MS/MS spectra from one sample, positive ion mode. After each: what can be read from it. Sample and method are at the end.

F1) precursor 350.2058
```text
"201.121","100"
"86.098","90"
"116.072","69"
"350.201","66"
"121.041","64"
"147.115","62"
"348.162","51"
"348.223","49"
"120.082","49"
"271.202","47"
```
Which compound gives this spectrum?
Formula: undetermined. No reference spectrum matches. RT = 2.7 min

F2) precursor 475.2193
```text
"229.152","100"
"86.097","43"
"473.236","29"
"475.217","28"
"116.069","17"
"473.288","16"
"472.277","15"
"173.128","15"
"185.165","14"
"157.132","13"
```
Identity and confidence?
C20H35N4O7S+; most likely C20H34N4O7S as [M+H]+. No structure assigned. A better scan would help confirm this. RT = 2.8 min.
Chance of each structure for C20H34N4O7S [M+H]+: CCC(C)C(NC(=O)C1CCCN1C(=O)C(CCSC)NC(=O)C(N)CC(=O)O)C(=O)O (in silico) 8%; CSCCC(NC(=O)C(N)CC(=O)O)C(=O)N1CCCC1C(=O)NC(CC(C)C)C(=O)O (in silico) 3%; something else 89%
Peaks: 86.097 = C5H12N+; 157.132 = C8H17N2O+; 173.128 = C8H17N2O2+; 185.165 = C10H21N2O+; 229.152 = C11H21N2O3+; 475.217 = C20H35N4O7S+ precursor

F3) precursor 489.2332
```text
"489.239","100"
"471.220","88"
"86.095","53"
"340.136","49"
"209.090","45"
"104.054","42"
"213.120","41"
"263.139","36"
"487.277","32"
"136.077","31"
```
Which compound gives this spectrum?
Low-mass fragments fit 86.095 C5H12N+. Often a marker: 86.095 (leucine or isoleucine immonium); isomers are possible. Formula: undetermined. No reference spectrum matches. RT = 2.8 min

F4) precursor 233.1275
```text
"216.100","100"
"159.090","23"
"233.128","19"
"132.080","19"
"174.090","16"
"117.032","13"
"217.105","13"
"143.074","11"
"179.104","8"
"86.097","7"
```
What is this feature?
Tentatively Tryptophan ethyl ester, CCOC(=O)C(N)Cc1c[nH]c2ccccc12 or a related isomer (C13H16N2O2, [M+H]+). RT = 2.7 min.
Chance of each structure for C13H16N2O2 [M+H]+: Tryptophan ethyl ester, CCOC(=O)C(N)Cc1c[nH]c2ccccc12 32%; something else 68%
Peaks: 86.097 = C5H12N+; 117.032 = C8H5O+; 132.080 = C9H10N+; 143.074 = C10H9N+•; 159.090 = C10H11N2+; 174.090 = C11H12NO+; 216.100 = C13H14NO2+; 233.128 = C13H17N2O2+ precursor

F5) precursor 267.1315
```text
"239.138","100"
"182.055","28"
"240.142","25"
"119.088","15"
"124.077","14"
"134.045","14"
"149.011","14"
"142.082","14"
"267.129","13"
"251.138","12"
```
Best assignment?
Precursor loses CO to 239.138. Formula: undetermined. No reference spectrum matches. RT = 2.9 min

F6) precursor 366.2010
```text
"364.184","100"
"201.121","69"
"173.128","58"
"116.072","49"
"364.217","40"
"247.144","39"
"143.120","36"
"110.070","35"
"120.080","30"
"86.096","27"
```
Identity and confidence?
Ion formula probably C18H28N3O5+. RT = 2.7 min

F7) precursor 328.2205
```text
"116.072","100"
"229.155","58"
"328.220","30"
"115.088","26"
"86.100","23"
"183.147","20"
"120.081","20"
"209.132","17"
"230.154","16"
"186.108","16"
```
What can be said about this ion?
Ion formula C16H30N3O4+; adduct and structure open. A better scan would help confirm this. RT = 2.7 min

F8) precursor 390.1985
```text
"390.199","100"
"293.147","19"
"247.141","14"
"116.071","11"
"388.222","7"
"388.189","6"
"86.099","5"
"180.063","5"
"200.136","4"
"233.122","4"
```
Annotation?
Ion formula probably C18H29N3NaO5+. This ion alone may not settle the call. RT = 2.8 min.
Peaks: 116.071 = C5H10NO2+; 180.063 = C7H11NNaO3+; 200.136 = C7H19N3NaO2+; 247.141 = C12H20N2NaO2+; 390.199 = C18H29N3NaO5+ precursor

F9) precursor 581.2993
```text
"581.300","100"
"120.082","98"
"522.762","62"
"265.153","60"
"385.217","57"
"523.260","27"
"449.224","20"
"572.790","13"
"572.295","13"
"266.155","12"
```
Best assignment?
Formula: undetermined. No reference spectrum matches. RT = 2.9 min

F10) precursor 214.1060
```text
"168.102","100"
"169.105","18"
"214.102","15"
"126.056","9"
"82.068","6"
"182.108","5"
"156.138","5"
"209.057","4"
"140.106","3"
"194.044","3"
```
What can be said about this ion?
C10H16NO4+; most likely C10H15NO4 as [M+H]+. No structure assigned. RT = 2.6 min.
Chance of each structure for C10H15NO4 [M+H]+: kainic acid, C=C(C)C1CNC(C(=O)O)C1CC(=O)O 26%; CC1(C)OC(=O)CC2C(C(=O)O)NCC21 5%; 2-(2,5-dioxopyrrolidin-1-yl)-4-methylpentanoic acid, CC(C)CC(C(=O)O)N1C(=O)CCC1=O 3%; something else 66%
Peaks: 168.102 = C9H14NO2+

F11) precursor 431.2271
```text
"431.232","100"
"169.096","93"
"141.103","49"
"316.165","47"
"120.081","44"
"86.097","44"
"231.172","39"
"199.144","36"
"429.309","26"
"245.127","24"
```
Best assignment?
Low-mass fragments fit 141.103 C7H13N2O+, 120.081 C8H10N+, 86.097 C5H12N+. Often a marker: 120.081 (phenylalanine immonium), 86.097 (leucine or isoleucine immonium); isomers are possible. Formula: undetermined. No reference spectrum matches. RT = 2.8 min

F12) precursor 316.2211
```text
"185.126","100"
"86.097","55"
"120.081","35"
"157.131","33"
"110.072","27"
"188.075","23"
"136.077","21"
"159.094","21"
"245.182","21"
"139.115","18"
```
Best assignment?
Ion formula probably C15H30N3O4+. A better scan would help confirm this. RT = 2.6 min

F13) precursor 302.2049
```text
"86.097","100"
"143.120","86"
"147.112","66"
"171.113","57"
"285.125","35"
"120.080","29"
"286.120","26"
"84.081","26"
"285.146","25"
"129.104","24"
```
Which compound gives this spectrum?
Ion formula probably C14H28N3O4+. A better scan would help confirm this. RT = 2.7 min

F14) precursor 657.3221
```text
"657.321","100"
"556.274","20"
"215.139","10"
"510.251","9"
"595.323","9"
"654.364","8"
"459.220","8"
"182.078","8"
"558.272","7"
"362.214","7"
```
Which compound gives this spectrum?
Ion formula probably C30H46N6NaO9+. This ion alone may not settle the call. RT = 2.6 min.
Peaks: 558.272 = C25H39N6NaO7+•; 595.323 = C29H44N6NaO6+; 657.321 = C30H46N6NaO9+ precursor

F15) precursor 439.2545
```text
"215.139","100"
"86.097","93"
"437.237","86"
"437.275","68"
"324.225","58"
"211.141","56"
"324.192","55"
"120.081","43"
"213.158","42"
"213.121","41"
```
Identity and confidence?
Low-mass fragments fit 120.081 C8H10N+, 86.097 C5H12N+. Often a marker: 120.081 (phenylalanine immonium), 86.097 (leucine or isoleucine immonium); isomers are possible. Formula: undetermined. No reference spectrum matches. RT = 2.8 min

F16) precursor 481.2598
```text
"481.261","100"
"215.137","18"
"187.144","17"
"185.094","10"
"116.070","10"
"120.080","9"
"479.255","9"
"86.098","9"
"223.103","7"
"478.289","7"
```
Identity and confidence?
Low-mass fragments fit 120.080 C8H10N+, 116.070 C5H10NO2+. Often a marker: 120.080 (phenylalanine immonium); isomers are possible. Formula: undetermined. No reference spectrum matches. RT = 2.6 min

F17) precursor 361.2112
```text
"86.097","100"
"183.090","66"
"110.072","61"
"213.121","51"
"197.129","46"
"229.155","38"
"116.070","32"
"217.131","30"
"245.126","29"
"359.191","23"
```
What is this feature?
Ion formula probably C20H29N2O4+. RT = 2.8 min.
Peaks: 86.097 = C5H12N+; 116.070 = C5H10NO2+; 183.090 = C12H11N2+; 197.129 = C10H17N2O2+; 229.155 = C11H21N2O3+; 245.126 = C14H17N2O2+

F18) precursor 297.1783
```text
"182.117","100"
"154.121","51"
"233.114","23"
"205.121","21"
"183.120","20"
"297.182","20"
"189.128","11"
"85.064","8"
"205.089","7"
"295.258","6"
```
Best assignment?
C15H25N2O4+; most likely C15H24N2O4 as [M+H]+. No structure assigned. A better scan would help confirm this. RT = 2.9 min.
Peaks: 85.064 = C5H9O+; 154.121 = C9H16NO+; 182.117 = C10H16NO2+; 189.128 = C13H17O+; 205.121 = C13H17O2+; 297.182 = C15H25N2O4+ precursor

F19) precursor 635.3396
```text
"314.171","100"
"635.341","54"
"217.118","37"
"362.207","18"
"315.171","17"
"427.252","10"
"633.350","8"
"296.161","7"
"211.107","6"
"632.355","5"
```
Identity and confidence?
C30H47N6O9+; most likely C30H46N6O9 as [M+H]+. No structure assigned. RT = 2.6 min.
Peaks: 211.107 = C10H15N2O3+; 314.171 = C14H24N3O5+; 362.207 = C19H28N3O4+; 635.341 = C30H47N6O9+ precursor

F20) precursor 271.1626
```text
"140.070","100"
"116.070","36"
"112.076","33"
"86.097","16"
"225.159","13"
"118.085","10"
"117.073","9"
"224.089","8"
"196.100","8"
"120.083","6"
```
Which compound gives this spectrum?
C13H23N2O4+; most likely C13H22N2O4 as [M+H]+. No structure assigned. A better scan would help confirm this. RT = 2.6 min.
Peaks: 86.097 = C5H12N+; 112.076 = C6H10NO+; 116.070 = C5H10NO2+; 118.085 = C5H12NO2+; 140.070 = C7H10NO2+; 225.159 = C12H21N2O2+

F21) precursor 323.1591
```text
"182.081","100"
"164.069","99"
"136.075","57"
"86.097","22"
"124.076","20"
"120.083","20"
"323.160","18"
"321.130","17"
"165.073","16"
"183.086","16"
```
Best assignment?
C16H23N2O5+; most likely C16H22N2O5 as [M+H]+. No structure assigned. RT = 2.7 min.
Peaks: 86.097 = C5H12N+; 124.076 = C7H10NO+; 136.075 = C8H10NO+; 164.069 = C9H10NO2+; 182.081 = C9H12NO3+; 323.160 = C16H23N2O5+ precursor

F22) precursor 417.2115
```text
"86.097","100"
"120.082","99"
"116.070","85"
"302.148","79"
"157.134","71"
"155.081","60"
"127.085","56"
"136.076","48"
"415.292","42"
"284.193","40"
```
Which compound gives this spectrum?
Ion formula probably C21H29N4O5+. RT = 2.8 min.
Chance of each structure for C21H28N4O5 [M+H]+: NC(Cc1ccccc1)C(=O)N1CCCC1C(=O)NCC(=O)N1CCCC1C(=O)O 31%; NCC(=O)N1CCCC1C(=O)NC(Cc1ccccc1)C(=O)N1CCCC1C(=O)O (in silico) 3%; something else 66%
Peaks: 86.097 = C5H12N+; 116.070 = C5H10NO2+; 120.082 = C8H10N+; 136.076 = C8H10NO+; 155.081 = C7H11N2O2+; 157.134 = C8H17N2O+; 302.148 = C16H20N3O3+

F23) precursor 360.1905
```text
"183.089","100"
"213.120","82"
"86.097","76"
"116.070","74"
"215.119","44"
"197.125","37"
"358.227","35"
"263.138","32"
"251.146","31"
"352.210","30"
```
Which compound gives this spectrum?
Ion formula C19H26N3O4+; adduct and structure open. A better scan would help confirm this. RT = 2.8 min

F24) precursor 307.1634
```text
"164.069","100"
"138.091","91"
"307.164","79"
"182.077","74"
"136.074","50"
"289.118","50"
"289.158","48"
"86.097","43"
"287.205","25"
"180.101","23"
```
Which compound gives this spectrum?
Ion formula probably C16H23N2O4+. RT = 2.8 min

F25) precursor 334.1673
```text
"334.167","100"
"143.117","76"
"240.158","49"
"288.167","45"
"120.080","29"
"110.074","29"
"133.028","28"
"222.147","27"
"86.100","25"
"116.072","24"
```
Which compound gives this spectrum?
Ion formula probably C15H28NO5S+. A better scan would help confirm this. RT = 2.8 min

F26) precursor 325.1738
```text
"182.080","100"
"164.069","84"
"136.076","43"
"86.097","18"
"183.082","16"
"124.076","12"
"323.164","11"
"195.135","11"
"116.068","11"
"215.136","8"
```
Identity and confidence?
Ion formula probably C16H25N2O5+. A better scan would help confirm this. RT = 2.6 min.
Peaks: 86.097 = C5H12N+; 124.076 = C7H10NO+; 136.076 = C8H10NO+; 164.069 = C9H10NO2+; 182.080 = C9H12NO3+

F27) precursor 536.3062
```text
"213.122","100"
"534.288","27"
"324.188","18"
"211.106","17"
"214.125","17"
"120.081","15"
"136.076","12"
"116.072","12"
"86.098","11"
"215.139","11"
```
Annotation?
Low-mass fragments fit 120.081 C8H10N+. Formula: undetermined. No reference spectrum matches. RT = 2.7 min

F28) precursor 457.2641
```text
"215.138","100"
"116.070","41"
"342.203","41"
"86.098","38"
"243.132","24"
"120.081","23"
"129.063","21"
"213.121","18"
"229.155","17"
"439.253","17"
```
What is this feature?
Ion formula probably C21H37N4O7+. RT = 2.7 min.
Peaks: 116.070 = C5H10NO2+; 120.081 = C8H10N+; 215.138 = C10H19N2O3+; 229.155 = C11H21N2O3+; 243.132 = C11H19N2O4+; 342.203 = C16H28N3O5+; 439.253 = C21H35N4O6+

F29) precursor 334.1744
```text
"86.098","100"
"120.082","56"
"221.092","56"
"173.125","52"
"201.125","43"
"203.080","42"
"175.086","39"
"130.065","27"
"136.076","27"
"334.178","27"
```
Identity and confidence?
C17H24N3O4+; most likely C17H23N3O4 as [M+H]+. No structure assigned. A better scan would help confirm this. RT = 2.6 min.
Peaks: 120.082 = C8H10N+; 130.065 = C9H8N+; 136.076 = C8H10NO+; 175.086 = C10H11N2O+; 201.125 = C12H15N3+•; 203.080 = C11H11N2O2+; 221.092 = C11H13N2O3+; 334.178 = C17H24N3O4+ precursor

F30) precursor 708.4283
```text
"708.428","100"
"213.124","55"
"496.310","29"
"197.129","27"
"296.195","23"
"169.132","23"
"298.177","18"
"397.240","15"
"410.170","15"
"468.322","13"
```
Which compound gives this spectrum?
Ion formula probably C34H58N7O9+. RT = 2.9 min.
Chance of each structure for C34H57N7O9 [M+H]+: CC(C)C(NC(=O)C(NC(=O)C1CCCN1C(=O)C(N)C(C)O)C(C)C)C(=O)NC(C(=O)N1CCCC1C(=O)N1CCCC1C(=O)O)C(C)C 38%; something else 62%
Peaks: 169.132 = C9H17N2O+; 197.129 = C10H17N2O2+; 213.124 = C10H17N2O3+; 296.195 = C15H26N3O3+; 410.170 = C19H26N2O8+•; 708.428 = C34H58N7O9+ precursor

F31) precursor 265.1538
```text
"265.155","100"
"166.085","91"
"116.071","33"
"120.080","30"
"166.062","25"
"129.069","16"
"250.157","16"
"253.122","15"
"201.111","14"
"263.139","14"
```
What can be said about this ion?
C14H21N2O3+; most likely C14H20N2O3 as [M+H]+. No structure assigned. RT = 2.6 min

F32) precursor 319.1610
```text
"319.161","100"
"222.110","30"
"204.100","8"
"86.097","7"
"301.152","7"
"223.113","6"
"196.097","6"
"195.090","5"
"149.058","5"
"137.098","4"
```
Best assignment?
Ion formula probably C15H24N2NaO4+. RT = 2.9 min.
Peaks: 86.097 = C5H12N+; 149.058 = C9H9O2+; 195.090 = C13H11N2+; 196.097 = C10H14NO3+; 301.152 = C15H22N2NaO3+; 319.161 = C15H24N2NaO4+ precursor

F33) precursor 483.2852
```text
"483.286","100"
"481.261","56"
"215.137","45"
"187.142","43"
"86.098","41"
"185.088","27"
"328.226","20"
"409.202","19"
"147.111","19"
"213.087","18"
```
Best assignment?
Formula: undetermined. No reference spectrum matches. RT = 2.6 min

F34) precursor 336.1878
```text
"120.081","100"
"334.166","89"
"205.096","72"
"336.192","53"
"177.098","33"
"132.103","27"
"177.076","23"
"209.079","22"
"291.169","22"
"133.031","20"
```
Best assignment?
Ion formula probably C17H26N3O4+. A better scan would help confirm this. RT = 2.8 min

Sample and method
Species: Mus musculus
Instrument: maXis
Preparation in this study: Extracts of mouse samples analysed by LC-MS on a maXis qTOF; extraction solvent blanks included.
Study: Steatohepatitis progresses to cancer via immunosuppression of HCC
